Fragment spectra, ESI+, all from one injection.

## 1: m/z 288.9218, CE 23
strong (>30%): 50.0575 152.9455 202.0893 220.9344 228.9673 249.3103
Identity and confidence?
Reads as inorganic or metal-containing ion. (p = 0.80). Eluted at 0.6 min.

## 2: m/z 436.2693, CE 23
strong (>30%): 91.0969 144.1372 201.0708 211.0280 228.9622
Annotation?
Ion formula probably C24H38NO6+. This scan alone may not settle the call. Eluted at 0.6 min.

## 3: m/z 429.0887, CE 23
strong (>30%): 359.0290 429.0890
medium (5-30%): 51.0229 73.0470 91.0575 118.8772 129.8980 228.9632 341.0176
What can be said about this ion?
Reads as siloxane background ion. (p = 0.95). Eluted at 0.6 min.

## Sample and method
Organism: Homo sapiens
Instrument: Thermo Orbitrap Exploris 240
Material: cultured fibroblast cells
Treatment: mock infection
Strain: HFF-hTERT fibroblasts
Time: 72 hours post infection
This injection: infection status: Uninfected; chromatography: Reversed phase; Phenomenex Kinetex C18 (100 x 2.1mm,2.6um)
Title: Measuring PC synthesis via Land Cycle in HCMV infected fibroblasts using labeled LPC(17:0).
